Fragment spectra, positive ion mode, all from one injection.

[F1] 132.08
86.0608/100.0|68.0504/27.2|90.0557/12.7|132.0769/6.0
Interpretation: Small ions: 68.0504 C4H6N+. tR 11.0 min.

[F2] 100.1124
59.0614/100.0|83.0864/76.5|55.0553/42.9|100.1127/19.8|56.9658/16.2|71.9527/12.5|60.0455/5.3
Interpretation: Small ions: 83.0864 C6H11+, 55.0553 C4H7+. tR 11.0 min.

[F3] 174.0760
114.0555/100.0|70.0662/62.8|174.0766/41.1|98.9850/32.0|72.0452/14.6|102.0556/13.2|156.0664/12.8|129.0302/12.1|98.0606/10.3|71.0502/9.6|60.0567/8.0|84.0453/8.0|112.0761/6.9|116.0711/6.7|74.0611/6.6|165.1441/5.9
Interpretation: Small ions: 156.0664 C7H10NO3+, 116.0711 C5H10NO2+, 114.0555 C5H8NO2+, 102.0556 C4H8NO2+, 98.0606 C5H8NO+, 84.0453 C4H6NO+, 74.0611 C3H8NO+, 72.0452 C3H6NO+, 71.0502 C4H7O+, 70.0662 C4H8N+. Possible markers: 70.0662 (proline immonium). tR 10.9 min.

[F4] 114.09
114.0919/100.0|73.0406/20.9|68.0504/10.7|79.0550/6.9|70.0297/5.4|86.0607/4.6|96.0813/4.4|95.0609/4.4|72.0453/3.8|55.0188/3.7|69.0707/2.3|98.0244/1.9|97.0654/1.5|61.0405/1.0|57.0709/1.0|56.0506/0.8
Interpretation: Small ions: 97.0654 C6H9O+, 96.0813 C6H10N+, 68.0504 C4H6N+. tR 11.0 min.

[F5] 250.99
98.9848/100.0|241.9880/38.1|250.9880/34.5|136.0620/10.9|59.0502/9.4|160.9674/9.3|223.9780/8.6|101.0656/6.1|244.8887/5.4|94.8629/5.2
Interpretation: Reads as inorganic or metal-containing ion. Estimated probability 0.80. tR 10.9 min.

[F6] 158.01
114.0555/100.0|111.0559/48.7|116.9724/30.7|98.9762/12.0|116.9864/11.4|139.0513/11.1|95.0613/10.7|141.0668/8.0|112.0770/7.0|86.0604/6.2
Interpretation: Unknown. tR 11.0 min.

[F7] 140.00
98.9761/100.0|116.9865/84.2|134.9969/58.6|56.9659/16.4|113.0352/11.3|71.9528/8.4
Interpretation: Reads as inorganic or metal-containing ion. Estimated probability 0.80. tR 10.9 min.

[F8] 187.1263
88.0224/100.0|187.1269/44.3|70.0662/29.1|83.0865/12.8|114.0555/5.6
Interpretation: Small ions: 83.0865 C6H11+, 70.0662 C4H8N+. Possible markers: 70.0662 (proline immonium). tR 10.9 min.

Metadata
Organism: Nocardioides_sp
Mass spectrometer: Q Exactive
Preparation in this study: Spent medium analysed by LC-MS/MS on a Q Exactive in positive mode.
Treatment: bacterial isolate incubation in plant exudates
Strain: URHA0020
Material: spent medium
Method: Q Exactive, positive mode, LC-MS/MS
Dataset: Avena isolates exudates uptake
Keywords: Avena, isolates, exudates, uptake
Repository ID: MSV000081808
